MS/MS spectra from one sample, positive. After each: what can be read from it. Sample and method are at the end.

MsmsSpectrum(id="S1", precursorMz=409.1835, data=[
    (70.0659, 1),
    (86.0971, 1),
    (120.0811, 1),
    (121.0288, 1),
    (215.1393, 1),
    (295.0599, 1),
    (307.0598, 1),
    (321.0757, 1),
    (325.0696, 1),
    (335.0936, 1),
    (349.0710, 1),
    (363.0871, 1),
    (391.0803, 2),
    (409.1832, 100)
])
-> Fragments with one fitting formula: 120.0811 C8H10N+, 86.0971 C5H12N+. CE 27.5.

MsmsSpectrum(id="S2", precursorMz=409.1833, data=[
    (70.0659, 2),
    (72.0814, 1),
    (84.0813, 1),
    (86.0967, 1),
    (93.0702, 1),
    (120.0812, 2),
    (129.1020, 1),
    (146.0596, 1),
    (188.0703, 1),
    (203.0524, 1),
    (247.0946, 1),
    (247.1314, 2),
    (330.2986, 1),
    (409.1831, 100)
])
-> Neutral losses: C6H10O5 to 247.1314. Fragments with one fitting formula: 129.1020 C6H13N2O+, 120.0812 C8H10N+, 93.0702 C7H9+, 86.0967 C5H12N+, 84.0813 C5H10N+, 72.0814 C4H10N+. CE 27.5.

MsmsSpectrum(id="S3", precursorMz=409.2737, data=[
    (81.0707, 32, "C6H9+"),
    (91.0549, 38, "C7H7+"),
    (93.0705, 50, "C7H9+"),
    (95.0497, 52, "C6H7O+"),
    (95.0861, 28, "C7H11+"),
    (105.0703, 100, "C8H9+"),
    (119.0859, 63, "C9H11+"),
    (131.0859, 26, "C10H11+"),
    (145.1012, 38, "C11H13+"),
    (147.1172, 40, "C11H15+"),
    (157.1012, 27, "C12H13+"),
    (165.0912, 43, "C10H13O2+"),
    (221.1536, 89, "C14H21O2+"),
    (409.2734, 54, "C27H37O3+ precursor")
])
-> Ion C27H37O3+, likely [M+H]+ of C27H36O3; structure open. Estimated probability 0.81. CE 27.5.
Possible structures for C27H36O3 [M+H]+ (probability): Apo-10'-violaxanthal, CC(C=CC=O)=CC=CC=C(C)C=CC=C(C)C=CC12OC1(C)CC(O)CC2(C)C (0.23); CC(C=CC=O)=CC=CC=C(C)C=CC=C(C)C1C=C2C(C)(C)CC(O)CC2(C)O1 (in silico) (0.05); CC(=O)CCCC(C)(C)C(=O)C=CC(C)=CC=CC(C)=CC=CC=C(C)C=CC=O (0.03); none of these (0.69)

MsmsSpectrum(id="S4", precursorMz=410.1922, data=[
    (86.0971, 21, "C5H12N+"),
    (119.0495, 21, "C8H7O+"),
    (121.0287, 37, "C7H5O2+"),
    (136.0758, 90, "C8H10NO+"),
    (146.0600, 32, "C9H8NO+"),
    (251.1027, 95, "C12H15N2O4+"),
    (296.0636, 37, "C12H12N2O7+•"),
    (308.0644, 19, "C13H12N2O7+•"),
    (322.0792, 21),
    (326.0739, 52),
    (336.0942, 29),
    (350.0740, 25),
    (364.0892, 45),
    (392.0844, 100)
])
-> The ion is C19H28N3O7+. Likely class: Polypeptides. Estimated probability 1.00. CE 27.5.

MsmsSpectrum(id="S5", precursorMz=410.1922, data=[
    (86.0971, 21, "C5H12N+"),
    (119.0495, 21, "C8H7O+"),
    (121.0287, 37, "C7H5O2+"),
    (136.0758, 90, "C8H10NO+"),
    (146.0600, 32, "C9H8NO+"),
    (251.1027, 95, "C12H15N2O4+"),
    (296.0636, 37, "C12H12N2O7+•"),
    (308.0644, 19, "C13H12N2O7+•"),
    (322.0792, 21),
    (326.0739, 52),
    (336.0942, 29),
    (350.0740, 25),
    (364.0892, 45),
    (392.0844, 100)
])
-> The ion is C19H28N3O7+. Likely class: Polypeptides. Estimated probability 1.00. CE 27.5.

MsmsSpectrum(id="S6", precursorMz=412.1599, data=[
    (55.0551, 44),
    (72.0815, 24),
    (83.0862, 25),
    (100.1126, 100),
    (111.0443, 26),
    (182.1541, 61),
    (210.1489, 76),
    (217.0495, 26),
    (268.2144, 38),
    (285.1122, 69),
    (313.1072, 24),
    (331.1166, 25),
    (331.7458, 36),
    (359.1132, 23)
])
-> Fragments with one fitting formula: 111.0443 C6H7O2+, 100.1126 C6H14N+, 83.0862 C6H11+, 72.0815 C4H10N+. Ranked ion formulas (unconfirmed): C19H26NO9+ (score 0.47, explains 72%). CE 27.5.

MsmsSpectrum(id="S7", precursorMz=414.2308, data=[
    (67.0550, 17, "C5H7+"),
    (69.0708, 15, "C5H9+"),
    (76.0221, 13, "C2H6NS+"),
    (79.0550, 17, "C6H7+"),
    (81.0706, 18, "C6H9+"),
    (91.0547, 13, "C7H7+"),
    (93.0705, 13, "C7H9+"),
    (95.0861, 16, "C7H11+"),
    (105.0704, 14, "C8H9+"),
    (122.0270, 44, "C3H8NO2S+"),
    (133.1014, 15, "C10H13+"),
    (274.9750, 11),
    (275.2005, 100, "C18H27O2+"),
    (293.2112, 33, "C18H29O3+")
])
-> Ion C21H36NO5S+, likely [M+H]+ of C21H35NO5S; structure open. Estimated probability 0.70. CE 27.5.

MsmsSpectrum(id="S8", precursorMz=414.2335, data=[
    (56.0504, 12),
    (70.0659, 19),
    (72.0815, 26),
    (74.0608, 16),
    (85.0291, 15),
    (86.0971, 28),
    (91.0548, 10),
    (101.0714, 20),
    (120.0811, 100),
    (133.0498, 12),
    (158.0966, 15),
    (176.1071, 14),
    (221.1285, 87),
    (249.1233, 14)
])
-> Fragments with one fitting formula: 158.0966 C11H12N+, 133.0498 C5H9O4+, 120.0811 C8H10N+, 101.0714 C4H9N2O+, 91.0548 C7H7+, 86.0971 C5H12N+, 85.0291 C4H5O2+. CE 27.5.

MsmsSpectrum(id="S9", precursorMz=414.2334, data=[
    (69.0343, 46, "C4H5O+"),
    (69.0464, 22),
    (70.0659, 71),
    (72.0816, 60),
    (85.0291, 59, "C4H5O2+"),
    (86.0971, 100),
    (87.0446, 22, "C4H7O2+"),
    (97.0289, 37, "C5H5O2+"),
    (115.0394, 30, "C5H7O3+"),
    (120.0811, 72),
    (127.0391, 20, "C6H7O3+"),
    (133.0497, 45, "C5H9O4+"),
    (145.0495, 21, "C6H9O4+"),
    (221.1287, 53)
])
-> Ion formula probably C17H36NO10+. Estimated probability 0.58. CE 27.5.

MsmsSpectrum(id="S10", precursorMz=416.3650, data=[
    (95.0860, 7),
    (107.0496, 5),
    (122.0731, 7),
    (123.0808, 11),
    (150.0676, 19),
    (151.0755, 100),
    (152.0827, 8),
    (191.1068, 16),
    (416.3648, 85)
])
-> Fragments with one fitting formula: 152.0827 C7H10N3O+, 123.0808 C8H11O+, 95.0860 C7H11+. CE 27.5.

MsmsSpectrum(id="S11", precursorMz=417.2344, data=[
    (69.0707, 9, "C5H9+"),
    (72.0816, 7, "C4H10N+"),
    (86.0971, 100, "C5H12N+"),
    (112.0397, 12, "C5H6NO2+"),
    (143.1180, 12, "C7H15N2O+"),
    (169.0605, 4, "C7H9N2O3+"),
    (201.1237, 5, "C9H17N2O3+"),
    (272.1608, 9, "C12H22N3O4+")
])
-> Ion formula probably C18H33N4O7+. Estimated probability 0.65. CE 27.5.

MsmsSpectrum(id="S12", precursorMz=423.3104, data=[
    (67.0551, 10, "C5H7+"),
    (69.0707, 10, "C5H9+"),
    (79.0549, 10, "C6H7+"),
    (81.0706, 17, "C6H9+"),
    (93.0704, 10, "C7H9+"),
    (95.0861, 13, "C7H11+"),
    (107.0861, 8, "C8H11+"),
    (109.0652, 18, "C7H9O+"),
    (123.0807, 59, "C8H11O+"),
    (135.0806, 11, "C9H11O+"),
    (179.1432, 60, "C12H19O+"),
    (331.2628, 42, "C22H35O2+ (loss of C3H8O3)"),
    (349.2735, 10, "C22H37O3+ (loss of C3H6O2)"),
    (423.3105, 100, "C25H43O5+ precursor")
])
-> Ion C25H43O5+, likely [M+H]+ of C25H42O5; structure open. Estimated probability 0.83. CE 27.5.
Possible structures for C25H42O5 [M+H]+ (probability): CCCCCc1oc(C=CCCCCCCCCC(=O)OCC(O)CO)c(C)c1C (in silico) (0.16); none of these (0.84)

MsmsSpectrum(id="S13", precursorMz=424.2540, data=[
    (58.0650, 13, "C3H8N+"),
    (84.0439, 8, "C4H6NO+"),
    (84.0803, 17, "C5H10N+"),
    (85.0279, 8, "C4H5O2+"),
    (86.0959, 12, "C5H12N+"),
    (93.0693, 8, "C7H9+"),
    (110.0717, 10),
    (120.0810, 21, "C8H10N+"),
    (136.0758, 24, "C8H10NO+"),
    (156.0767, 9),
    (226.1802, 32, "C13H24NO2+"),
    (244.1908, 28, "C13H26NO3+"),
    (262.2013, 100, "C13H28NO4+"),
    (424.2570, 24, "C19H38NO9+ precursor")
])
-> Ion formula probably C19H38NO9+. Estimated probability 0.59. CE 27.5.

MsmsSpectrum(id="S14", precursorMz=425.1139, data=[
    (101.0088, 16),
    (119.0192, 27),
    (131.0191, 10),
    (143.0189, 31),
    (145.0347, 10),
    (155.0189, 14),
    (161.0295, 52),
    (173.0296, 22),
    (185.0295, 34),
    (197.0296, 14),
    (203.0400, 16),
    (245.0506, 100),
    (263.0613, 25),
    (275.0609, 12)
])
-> Neutral losses: C6H10O5 to 263.0613, C6H12O6 to 245.0506, C12H20O10 to 101.0088. Ranked ion formulas (unconfirmed): C20H22N2NaO5S+ (score 0.08, explains 94%). CE 27.5.

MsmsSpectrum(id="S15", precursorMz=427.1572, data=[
    (70.0659, 7, "C4H8N+"),
    (150.0774, 100, "C6H8N5+"),
    (295.1148, 17)
])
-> Tentatively CC(O)C(NC(=O)N(C)c1ncnc2c1ncn2C1OC(CO)C(O)C1O)C(=O)O (C16H22N6O8, [M+H]+). Likely class: Purine nucleosides. Estimated probability 0.68. CE 27.5.
Possible structures for C16H22N6O8 [M+H]+ (probability): CC(O)C(NC(=O)N(C)c1ncnc2c1ncn2C1OC(CO)C(O)C1O)C(=O)O (0.68); CN(C(=O)NC1OCC(O)C1O)c1ncnc2c1ncn2C1OC(CO)C(O)C1O (0.04); CC(O)C(NC(=O)N(C)c1ncnc2c1ncn2C1(CO)OCC(O)C1O)C(=O)O (0.03); none of these (0.25)

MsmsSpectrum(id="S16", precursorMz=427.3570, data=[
    (55.0551, 10, "C4H7+"),
    (57.0707, 7, "C4H9+"),
    (67.0551, 8, "C5H7+"),
    (69.0707, 26, "C5H9+"),
    (81.0707, 11, "C6H9+"),
    (83.0863, 11, "C6H11+"),
    (95.0862, 9, "C7H11+"),
    (109.1014, 8, "C8H13+"),
    (137.0963, 7, "C9H13O+"),
    (149.0966, 8, "C10H13O+"),
    (165.0912, 100, "C10H13O2+"),
    (203.1070, 10, "C13H15O2+"),
    (205.1225, 11, "C13H17O2+"),
    (427.3603, 11, "C29H47O2+ precursor")
])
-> Ion C29H47O2+, likely [M+H]+ of C29H46O2; structure open. Estimated probability 0.84. CE 27.5.
Possible structures for C29H46O2 [M+H]+ (probability): CC(C)=CCCC(C)=CCCC(C)CCCC1(C)CCc2c(C)c(O)c(C)c(C)c2O1 (0.49); none of these (0.51)

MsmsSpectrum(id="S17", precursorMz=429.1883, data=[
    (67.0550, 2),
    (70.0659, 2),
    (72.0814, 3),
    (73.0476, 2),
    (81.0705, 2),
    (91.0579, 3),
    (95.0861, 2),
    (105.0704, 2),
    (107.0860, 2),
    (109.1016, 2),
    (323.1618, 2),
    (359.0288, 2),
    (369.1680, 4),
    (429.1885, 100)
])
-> Neutral losses: C2H4O2 to 369.1680. Fragments with one fitting formula: 109.1016 C8H13+, 107.0860 C8H11+, 105.0704 C8H9+, 95.0861 C7H11+, 81.0705 C6H9+, 72.0814 C4H10N+. CE 27.5.

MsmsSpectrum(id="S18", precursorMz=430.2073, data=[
    (70.0660, 41, "C4H8N+"),
    (72.0816, 26, "C4H10N+"),
    (84.0451, 12, "C4H6NO+"),
    (84.0815, 19, "C5H10N+"),
    (86.0972, 7, "C5H12N+"),
    (102.0555, 9, "C4H8NO2+"),
    (103.0546, 7, "C8H7+"),
    (120.0811, 100, "C8H10N+"),
    (129.1025, 14),
    (136.0624, 6),
    (166.0864, 44, "C9H12NO2+"),
    (183.1126, 8),
    (201.1236, 14),
    (414.2825, 12)
])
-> Ion formula probably C20H32NO9+. Estimated probability 0.59. CE 27.5.

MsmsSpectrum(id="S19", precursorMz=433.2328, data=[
    (57.0345, 5, "C3H5O+"),
    (57.0708, 20, "C4H9+"),
    (67.0551, 5, "C5H7+"),
    (71.0863, 15, "C5H11+"),
    (81.0706, 5, "C6H9+"),
    (85.1018, 7, "C6H13+"),
    (95.0861, 9, "C7H11+"),
    (120.9664, 27),
    (195.0033, 11, "C3H9NaO6P+"),
    (313.2735, 50),
    (314.2771, 4),
    (353.2658, 4),
    (415.2216, 12, "C19H37NaO6P+ (loss of H2O)"),
    (433.2326, 100, "C19H39NaO7P+ precursor")
])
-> The ion is C19H39NaO7P+. Estimated probability 1.00. CE 27.5.

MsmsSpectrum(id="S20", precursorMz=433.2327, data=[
    (57.0341, 4, "C3H5O+"),
    (57.0707, 12, "C4H9+"),
    (67.0551, 4, "C5H7+"),
    (69.0706, 5, "C5H9+"),
    (71.0865, 8, "C5H11+"),
    (81.0706, 6, "C6H9+"),
    (83.0862, 3, "C6H11+"),
    (95.0862, 6, "C7H11+"),
    (120.9662, 14),
    (195.0033, 9, "C3H9NaO6P+"),
    (313.2734, 27),
    (353.2667, 4, "C19H38NaO4+ (loss of HPO3)"),
    (415.2224, 13, "C19H37NaO6P+ (loss of H2O)"),
    (433.2328, 100, "C19H39NaO7P+ precursor")
])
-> The ion is C19H39NaO7P+. Estimated probability 1.00. CE 27.5.

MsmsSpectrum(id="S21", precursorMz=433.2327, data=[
    (57.0708, 12, "C4H9+"),
    (67.0551, 3, "C5H7+"),
    (71.0863, 7, "C5H11+"),
    (81.0706, 5, "C6H9+"),
    (83.0861, 3, "C6H11+"),
    (85.1018, 5, "C6H13+"),
    (95.0861, 7, "C7H11+"),
    (109.1016, 3, "C8H13+"),
    (120.9664, 13),
    (195.0031, 10, "C3H9NaO6P+"),
    (313.2736, 29),
    (353.2647, 3),
    (415.2218, 10, "C19H37NaO6P+ (loss of H2O)"),
    (433.2325, 100, "C19H39NaO7P+ precursor")
])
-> The ion is C19H39NaO7P+. Likely class: Glycerophospholipids. Estimated probability 1.00. CE 27.5.

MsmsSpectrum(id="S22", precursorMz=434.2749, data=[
    (58.0660, 6, "C3H8N+"),
    (70.0659, 6, "C4H8N+"),
    (72.0816, 3, "C4H10N+"),
    (81.0706, 4, "C6H9+"),
    (84.0814, 10, "C5H10N+"),
    (95.0861, 3, "C7H11+"),
    (236.2009, 6, "C15H26NO+"),
    (254.2116, 16, "C15H28NO2+"),
    (272.2223, 7, "C15H30NO3+"),
    (296.2224, 13, "C17H30NO3+"),
    (314.2327, 5, "C17H32NO4+"),
    (398.2534, 6, "C21H36NO6+ (loss of 2 H2O)"),
    (416.2638, 20),
    (434.2751, 100, "C21H40NO8+ precursor")
])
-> Ion C21H40NO8+, likely [M+H]+ of C21H39NO8; structure open. Estimated probability 0.82. CE 27.5.

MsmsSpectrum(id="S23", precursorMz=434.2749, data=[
    (58.0659, 5, "C3H8N+"),
    (70.0659, 18, "C4H8N+"),
    (72.0816, 7, "C4H10N+"),
    (81.0704, 5, "C6H9+"),
    (84.0814, 13, "C5H10N+"),
    (86.0972, 5, "C5H12N+"),
    (114.0917, 5, "C6H12NO+"),
    (120.0810, 5, "C8H10N+"),
    (236.2012, 6, "C15H26NO+"),
    (254.2114, 20, "C15H28NO2+"),
    (272.2221, 13, "C15H30NO3+"),
    (296.2217, 10),
    (416.2627, 19),
    (434.2747, 100, "C21H40NO8+ precursor")
])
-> Ion C21H40NO8+, likely [M+H]+ of C21H39NO8; structure open. Estimated probability 0.82. CE 27.5.

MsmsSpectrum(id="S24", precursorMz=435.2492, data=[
    (67.0551, 24, "C5H7+"),
    (69.8874, 34),
    (70.0659, 48, "C4H8N+"),
    (81.0342, 71, "C5H5O+"),
    (95.0497, 82, "C6H7O+"),
    (109.0652, 55, "C7H9O+"),
    (121.0651, 27, "C8H9O+"),
    (123.0808, 38, "C8H11O+"),
    (161.0602, 28, "C10H9O2+"),
    (246.1491, 29, "C15H20NO2+"),
    (313.1790, 47),
    (331.1905, 29, "C20H27O4+"),
    (340.1898, 100, "C18H28O6+•"),
    (358.2018, 46, "C21H28NO4+ (loss of C2H7NO2)")
])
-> Ion C23H35N2O6+, likely [M+NH4]+ of C23H31NO6; structure open. Estimated probability 0.77. CE 27.5.

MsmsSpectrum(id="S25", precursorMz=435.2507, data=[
    (55.0551, 17, "C4H7+"),
    (67.0551, 57, "C5H7+"),
    (69.0706, 24, "C5H9+"),
    (79.0550, 18, "C6H7+"),
    (81.0705, 65, "C6H9+"),
    (93.0707, 17, "C7H9+"),
    (95.0862, 49, "C7H11+"),
    (98.9848, 100, "H4O4P+"),
    (109.1015, 18, "C8H13+"),
    (123.1168, 13, "C9H15+"),
    (155.0104, 43, "C3H8O5P+"),
    (245.2267, 15, "C18H29+"),
    (263.2367, 28, "C18H31O+"),
    (337.2738, 71, "C21H37O3+ (loss of H3PO4)")
])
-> Tentatively the lipid LPA 18:2 (C21H39O7P, [M+H]+). Estimated probability 0.50. CE 27.5.

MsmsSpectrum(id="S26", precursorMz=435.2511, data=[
    (55.0552, 18, "C4H7+"),
    (67.0551, 48, "C5H7+"),
    (69.0708, 24, "C5H9+"),
    (79.0551, 18, "C6H7+"),
    (81.0706, 52, "C6H9+"),
    (83.0862, 15, "C6H11+"),
    (93.0705, 17, "C7H9+"),
    (95.0861, 48, "C7H11+"),
    (98.9847, 69, "H4O4P+"),
    (109.1015, 21, "C8H13+"),
    (121.1013, 12, "C9H13+"),
    (155.0104, 14, "C3H8O5P+"),
    (263.2374, 18, "C18H31O+"),
    (337.2736, 100, "C21H37O3+ (loss of H3PO4)")
])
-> Tentatively the lipid LPA 18:2 (C21H39O7P, [M+H]+). Estimated probability 0.50. CE 27.5.

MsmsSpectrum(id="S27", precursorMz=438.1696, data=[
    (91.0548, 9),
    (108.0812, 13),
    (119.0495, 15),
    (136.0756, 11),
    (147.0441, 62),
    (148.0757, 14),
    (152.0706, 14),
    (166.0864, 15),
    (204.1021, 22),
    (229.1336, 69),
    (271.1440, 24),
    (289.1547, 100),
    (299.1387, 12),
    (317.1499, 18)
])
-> Ranked ion formulas (unconfirmed): C20H28N3O6S+ (score 0.68, explains 97%). Top candidate: [M+H]+ of C20H27N3O6S. If C20H28N3O6S+: main product ions: 317.1499 C17H21N2O4+, 299.1387 C17H19N2O3+, 289.1547 C16H21N2O3+, 271.1440 C16H19N2O2+, 229.1336 C14H17N2O+, 204.1021 C12H14NO2+, 166.0864 C9H12NO2+, 152.0706 C8H10NO2+, 148.0757 C9H10NO+, 147.0441 C9H7O2+, 136.0756 C8H10NO+, 119.0495 C8H7O+, 108.0812 C7H10N+, 91.0548 C7H7+. CE 27.5.

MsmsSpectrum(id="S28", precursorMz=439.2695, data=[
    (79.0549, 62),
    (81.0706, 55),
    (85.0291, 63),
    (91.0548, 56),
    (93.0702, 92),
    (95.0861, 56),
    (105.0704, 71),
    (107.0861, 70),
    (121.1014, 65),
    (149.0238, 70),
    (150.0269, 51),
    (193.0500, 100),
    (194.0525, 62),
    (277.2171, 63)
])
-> Neutral losses: C6H10O5 to 277.2171. Fragments with one fitting formula: 121.1014 C9H13+, 107.0861 C8H11+, 105.0704 C8H9+, 95.0861 C7H11+, 93.0702 C7H9+, 91.0548 C7H7+, 85.0291 C4H5O2+, 79.0549 C6H7+. CE 27.5.

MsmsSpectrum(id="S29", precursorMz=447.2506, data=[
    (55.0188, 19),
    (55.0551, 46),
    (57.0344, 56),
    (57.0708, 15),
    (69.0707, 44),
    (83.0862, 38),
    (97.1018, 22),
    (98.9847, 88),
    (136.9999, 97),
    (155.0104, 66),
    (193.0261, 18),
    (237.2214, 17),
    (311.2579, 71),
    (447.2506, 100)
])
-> Fragments with one fitting formula: 97.1018 C7H13+, 83.0862 C6H11+. Ranked ion formulas (unconfirmed): C22H40O7P+ (score 0.32, explains 67%). CE 27.5.
